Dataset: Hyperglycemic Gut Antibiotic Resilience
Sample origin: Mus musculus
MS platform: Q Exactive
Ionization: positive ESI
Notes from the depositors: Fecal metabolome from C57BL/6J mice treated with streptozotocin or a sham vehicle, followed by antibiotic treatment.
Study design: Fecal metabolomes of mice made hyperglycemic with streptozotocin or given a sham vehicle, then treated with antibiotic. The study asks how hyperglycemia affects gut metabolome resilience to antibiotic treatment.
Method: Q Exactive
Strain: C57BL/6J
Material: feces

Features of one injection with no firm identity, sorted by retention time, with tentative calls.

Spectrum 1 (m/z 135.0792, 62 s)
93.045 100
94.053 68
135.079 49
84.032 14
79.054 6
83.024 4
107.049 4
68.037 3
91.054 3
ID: By mass alone: 93.045 C5H5N2+, 79.054 C6H7+.

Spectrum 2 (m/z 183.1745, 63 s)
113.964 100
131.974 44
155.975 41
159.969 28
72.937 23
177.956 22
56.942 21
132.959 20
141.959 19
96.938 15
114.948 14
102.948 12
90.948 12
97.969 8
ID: Ion C12H23O+, likely [M+H]+ of C12H22O; structure open. Some main peaks are unassigned, so the spectrum may be mixed.

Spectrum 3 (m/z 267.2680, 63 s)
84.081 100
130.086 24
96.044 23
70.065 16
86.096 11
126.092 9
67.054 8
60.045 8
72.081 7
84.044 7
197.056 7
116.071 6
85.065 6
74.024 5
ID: By mass alone: 85.065 C5H9O+, 67.054 C5H7+, 60.045 C2H6NO+.

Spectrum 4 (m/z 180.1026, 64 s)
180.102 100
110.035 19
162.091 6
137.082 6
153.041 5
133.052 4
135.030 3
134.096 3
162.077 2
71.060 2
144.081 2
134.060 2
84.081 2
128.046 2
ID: Ion formula probably C10H14NO2+.

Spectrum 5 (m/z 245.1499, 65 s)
245.149 100 C11H21N2O4+ (precursor)
70.065 41 C4H8N+
132.066 17 C5H10NO3+
86.096 15 C5H12N+
181.097 14 C9H13N2O2+ loss of C2H8O2
100.076 13 C5H10NO+
116.071 13 C5H10NO2+
84.081 11 C5H10N+
84.044 8 C4H6NO+
114.055 8 C5H8NO2+
60.081 8 C3H10N+
58.065 7 C3H8N+
140.071 7 C7H10NO2+
142.032 6
ID: Ion C11H21N2O4+, likely [M+H]+ of C11H20N2O4; structure open. Likely class: Carboxylic acids and derivatives.
Chance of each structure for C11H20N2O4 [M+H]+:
isoleucyl-hydroxyproline, CCC(C)C(N)C(=O)N1CC(O)CC1C(=O)O 10%
CC(C)CC(N)C(=O)N1CC(O)CC1C(=O)O 9%
other 81%

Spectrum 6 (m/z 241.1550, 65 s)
241.155 100 C12H21N2O3+ (precursor)
58.065 15 C3H8N+
84.081 12 C5H10N+
70.065 7 C4H8N+
84.044 6 C4H6NO+
196.097 5 C10H14NO3+ loss of C2H7N
128.107 3 C7H14NO+
195.113 2 C10H15N2O2+ loss of C2H6O
126.055 2 C6H8NO2+
70.029 1 C3H4NO+
126.022 1
98.096 1 C6H12N+
195.043 1
130.050 1 C5H8NO3+
ID: Ion formula probably C12H21N2O3+.
Chance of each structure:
N,N-dimethyl-prolyl-proline, C[N+]1(C)CCCC1C(=O)N1CCCC1C(=O)O as [M]+ 21%
CN1CCCC(C(=O)N2CCCC2C(=O)O)C1 as [M+H]+ 6%
other 73%

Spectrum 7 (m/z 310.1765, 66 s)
70.065 100 C4H8N+
213.123 48 C10H17N2O3+ loss of C5H7NO
310.176 40 C15H24N3O4+ (precursor)
116.071 17 C5H10NO2+
98.060 16 C5H8NO+
126.055 12 C6H8NO2+
84.081 9 C5H10N+
195.113 9 C10H15N2O2+
ID: Likely Pro-Pro-Pro, O=C(O)C1CCCN1C(=O)C1CCCN1C(=O)C1CCCN1 or a close isomer (C15H23N3O4, [M+H]+). Likely class: Polypeptides.
Chance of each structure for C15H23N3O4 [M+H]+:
Pro-Pro-Pro, O=C(O)C1CCCN1C(=O)C1CCCN1C(=O)C1CCCN1 79%
other 21%

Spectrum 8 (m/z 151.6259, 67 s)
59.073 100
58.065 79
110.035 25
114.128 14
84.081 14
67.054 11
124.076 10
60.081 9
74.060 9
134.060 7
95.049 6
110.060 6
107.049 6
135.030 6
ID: Not annotated.
